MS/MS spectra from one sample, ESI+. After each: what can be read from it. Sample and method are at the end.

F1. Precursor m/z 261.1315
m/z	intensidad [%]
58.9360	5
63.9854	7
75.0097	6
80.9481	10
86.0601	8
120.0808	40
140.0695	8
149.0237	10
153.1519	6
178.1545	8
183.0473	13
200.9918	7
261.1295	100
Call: Small ions: 120.0808 C8H10N+, 86.0601 C4H8NO+. Often a marker: 120.0808 (phenylalanine immonium); isomers are possible. Retention 5.3 min.

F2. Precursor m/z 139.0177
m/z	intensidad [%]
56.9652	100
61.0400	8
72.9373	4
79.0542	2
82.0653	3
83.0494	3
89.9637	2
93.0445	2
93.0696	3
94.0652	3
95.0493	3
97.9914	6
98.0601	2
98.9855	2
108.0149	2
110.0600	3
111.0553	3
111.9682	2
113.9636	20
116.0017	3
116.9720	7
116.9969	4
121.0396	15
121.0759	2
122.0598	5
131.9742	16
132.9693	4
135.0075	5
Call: Likely inorganic or metal-containing ion. A better scan would help confirm this. Estimated probability 0.78. Retention 5.3 min.

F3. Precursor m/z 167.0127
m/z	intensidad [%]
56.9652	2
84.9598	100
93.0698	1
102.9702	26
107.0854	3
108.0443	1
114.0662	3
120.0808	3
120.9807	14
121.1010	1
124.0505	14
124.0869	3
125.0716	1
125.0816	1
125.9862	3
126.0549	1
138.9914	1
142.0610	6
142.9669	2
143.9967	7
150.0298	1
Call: Likely inorganic or metal-containing ion. A better scan would help confirm this. Estimated probability 0.78. Retention 5.4 min.

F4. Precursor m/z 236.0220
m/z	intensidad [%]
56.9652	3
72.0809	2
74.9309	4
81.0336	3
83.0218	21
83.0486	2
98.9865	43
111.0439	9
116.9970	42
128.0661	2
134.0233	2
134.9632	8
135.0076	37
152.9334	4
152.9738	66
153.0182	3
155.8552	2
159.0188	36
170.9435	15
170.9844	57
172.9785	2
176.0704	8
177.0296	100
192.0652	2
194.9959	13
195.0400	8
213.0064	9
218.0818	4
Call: Reads as calcium adduct ion (CaC7H8N4O3+). Estimated probability 0.57. Retention 5.4 min.

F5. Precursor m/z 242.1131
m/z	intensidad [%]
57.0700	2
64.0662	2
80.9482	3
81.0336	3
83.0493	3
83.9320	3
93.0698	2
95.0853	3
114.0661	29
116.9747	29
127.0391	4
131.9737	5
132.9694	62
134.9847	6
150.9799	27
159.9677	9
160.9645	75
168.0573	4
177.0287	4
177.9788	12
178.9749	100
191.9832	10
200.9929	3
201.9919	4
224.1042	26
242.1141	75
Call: Likely inorganic or metal-containing ion. Estimated probability 0.80. Retention 5.4 min.

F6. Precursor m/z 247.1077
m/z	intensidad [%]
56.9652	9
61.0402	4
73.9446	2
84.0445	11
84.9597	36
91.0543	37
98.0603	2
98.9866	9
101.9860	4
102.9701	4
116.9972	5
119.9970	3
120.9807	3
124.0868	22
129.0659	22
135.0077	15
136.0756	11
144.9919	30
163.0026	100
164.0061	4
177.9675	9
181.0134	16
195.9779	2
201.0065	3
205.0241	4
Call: The ion is C13H15N2O3+. Retention 5.4 min.

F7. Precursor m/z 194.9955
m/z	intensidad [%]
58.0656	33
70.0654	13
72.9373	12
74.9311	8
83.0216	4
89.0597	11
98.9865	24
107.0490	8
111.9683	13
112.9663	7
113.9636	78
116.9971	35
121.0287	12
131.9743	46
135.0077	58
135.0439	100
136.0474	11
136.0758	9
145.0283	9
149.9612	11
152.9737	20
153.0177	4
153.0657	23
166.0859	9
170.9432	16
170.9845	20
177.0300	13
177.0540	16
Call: Unknown. Retention 5.4 min.

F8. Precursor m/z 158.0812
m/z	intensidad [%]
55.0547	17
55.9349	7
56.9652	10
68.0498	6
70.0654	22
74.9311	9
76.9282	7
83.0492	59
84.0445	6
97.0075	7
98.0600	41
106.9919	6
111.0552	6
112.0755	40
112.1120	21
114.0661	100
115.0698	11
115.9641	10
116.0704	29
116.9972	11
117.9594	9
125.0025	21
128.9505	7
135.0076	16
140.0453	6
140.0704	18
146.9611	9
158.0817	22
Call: Ion C7H12NO3+, likely [M+H]+ of C7H11NO3; structure open. Retention 5.4 min.

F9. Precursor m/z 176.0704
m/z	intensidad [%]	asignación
69.0341	1
74.9311	8
81.0337	1
84.9597	6
86.0602	1
90.0548	1
91.0545	1
98.9866	7
100.0759	1
116.9968	11
130.0651	100	C9H8N+ indolylmethyl (quinolinium)
130.0862	2
130.1227	4
131.0686	6
134.0606	2
135.0076	22
135.0552	8
135.9259	1
148.0763	1
151.9393	4
152.9739	5
153.0178	2
153.9371	6
158.0811	1
163.0024	1
170.9845	4
176.0697	14	precursor
Call: [M+H]+ of C10H9NO2, probably Indole-3-acetic acid, O=C(O)Cc1c[nH]c2ccccc12. Class: Indoles and derivatives. Estimated probability 0.78. Retention 5.4 min.
Candidates for C10H9NO2 [M+H]+, with the chance of each: Indole-3-acetic acid, O=C(O)Cc1c[nH]c2ccccc12 0.78; not listed 0.22

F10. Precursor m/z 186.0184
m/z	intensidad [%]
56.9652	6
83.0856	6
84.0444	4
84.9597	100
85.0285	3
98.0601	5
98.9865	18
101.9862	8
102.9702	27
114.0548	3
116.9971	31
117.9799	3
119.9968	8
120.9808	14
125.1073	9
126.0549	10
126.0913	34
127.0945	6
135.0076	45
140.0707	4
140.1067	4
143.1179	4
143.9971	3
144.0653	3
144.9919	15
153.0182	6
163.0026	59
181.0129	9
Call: Likely inorganic or metal-containing ion. A better scan would help confirm this. Estimated probability 0.78. Retention 5.4 min.

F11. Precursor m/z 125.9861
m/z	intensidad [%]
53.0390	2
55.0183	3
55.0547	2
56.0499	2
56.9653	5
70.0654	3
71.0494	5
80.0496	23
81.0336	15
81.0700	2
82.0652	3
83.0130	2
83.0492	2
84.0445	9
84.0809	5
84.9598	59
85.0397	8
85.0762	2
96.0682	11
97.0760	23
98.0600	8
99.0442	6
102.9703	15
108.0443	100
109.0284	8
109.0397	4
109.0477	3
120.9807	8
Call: Not annotated. Retention 5.4 min.

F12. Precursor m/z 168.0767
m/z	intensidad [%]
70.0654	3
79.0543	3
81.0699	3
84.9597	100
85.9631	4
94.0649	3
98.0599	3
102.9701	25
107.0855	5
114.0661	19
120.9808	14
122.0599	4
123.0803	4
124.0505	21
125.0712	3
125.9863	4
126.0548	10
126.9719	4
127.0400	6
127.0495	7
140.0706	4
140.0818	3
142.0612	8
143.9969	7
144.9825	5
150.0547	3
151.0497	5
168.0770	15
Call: Best ion formula, uncertain: C7H10N3O2+. Retention 5.4 min.

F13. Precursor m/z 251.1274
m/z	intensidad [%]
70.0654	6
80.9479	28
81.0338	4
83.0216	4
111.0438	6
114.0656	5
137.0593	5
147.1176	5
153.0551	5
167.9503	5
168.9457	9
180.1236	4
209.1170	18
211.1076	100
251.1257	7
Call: Best ion formula, uncertain: C14H19O4+. A better scan would help confirm this. Much of the strong signal is not assigned to this ion. Retention 5.4 min.

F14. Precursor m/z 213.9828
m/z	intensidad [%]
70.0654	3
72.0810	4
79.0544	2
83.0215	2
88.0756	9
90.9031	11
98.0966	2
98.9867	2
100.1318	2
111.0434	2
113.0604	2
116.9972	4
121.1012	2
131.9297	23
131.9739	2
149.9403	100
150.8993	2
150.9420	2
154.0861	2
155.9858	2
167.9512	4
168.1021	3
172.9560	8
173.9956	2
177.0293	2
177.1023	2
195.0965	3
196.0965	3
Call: Likely inorganic or metal-containing ion. Estimated probability 0.80. Retention 5.5 min.

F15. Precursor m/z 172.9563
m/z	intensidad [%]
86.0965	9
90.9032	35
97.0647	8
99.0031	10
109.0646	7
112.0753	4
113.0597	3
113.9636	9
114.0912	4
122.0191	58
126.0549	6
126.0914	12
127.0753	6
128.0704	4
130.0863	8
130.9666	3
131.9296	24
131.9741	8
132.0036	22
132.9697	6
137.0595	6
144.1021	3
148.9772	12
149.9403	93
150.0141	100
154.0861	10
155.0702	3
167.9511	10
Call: Reads as iron adduct ion (FeC4H6N2Cl+). Estimated probability 0.91. Retention 5.5 min.

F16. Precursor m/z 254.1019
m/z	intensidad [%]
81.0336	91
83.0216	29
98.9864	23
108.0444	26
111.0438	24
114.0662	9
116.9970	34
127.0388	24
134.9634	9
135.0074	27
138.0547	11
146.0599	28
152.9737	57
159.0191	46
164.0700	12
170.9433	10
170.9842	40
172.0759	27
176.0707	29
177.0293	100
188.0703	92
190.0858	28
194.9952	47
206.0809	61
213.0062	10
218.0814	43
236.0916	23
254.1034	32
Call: Reads as calcium adduct ion (CaC6H20N3O5+). Estimated probability 0.61. Retention 5.5 min.

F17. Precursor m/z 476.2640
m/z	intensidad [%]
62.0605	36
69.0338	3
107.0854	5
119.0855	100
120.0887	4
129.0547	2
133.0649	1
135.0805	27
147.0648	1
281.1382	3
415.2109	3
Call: Ranked ion formulas (unconfirmed): C26H38NO7+, score 0.87. Under C26H38NO7+: fragments: 135.0805 C9H11O+, 119.0855 C9H11+, 107.0854 C8H11+. Retention 5.5 min.

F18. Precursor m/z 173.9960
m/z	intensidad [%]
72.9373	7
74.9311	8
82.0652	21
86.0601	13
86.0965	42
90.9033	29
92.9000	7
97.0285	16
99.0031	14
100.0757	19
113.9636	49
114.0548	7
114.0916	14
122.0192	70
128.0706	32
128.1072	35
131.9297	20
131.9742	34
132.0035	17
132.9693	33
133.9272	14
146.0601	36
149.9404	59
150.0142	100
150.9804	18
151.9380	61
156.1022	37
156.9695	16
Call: Losses from the precursor: NH3 to 156.9695. Small ions: 97.0285 C5H5O2+. Retention 5.5 min.

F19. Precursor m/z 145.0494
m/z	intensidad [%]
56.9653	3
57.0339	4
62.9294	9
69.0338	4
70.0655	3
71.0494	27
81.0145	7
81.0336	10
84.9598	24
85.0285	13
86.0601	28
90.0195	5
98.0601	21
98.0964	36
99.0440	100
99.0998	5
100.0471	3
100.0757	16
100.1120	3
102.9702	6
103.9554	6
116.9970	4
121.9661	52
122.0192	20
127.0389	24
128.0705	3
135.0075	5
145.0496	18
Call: The ion is C6H9O4+. Retention 5.5 min.

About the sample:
MS platform: Q Exactive
Run type: blank
Method: C18 RP-UHPLC, positive mode, Q Exactive
Study: IIN - Seed Urine Data
Keywords: Urine, Diabetes, Human
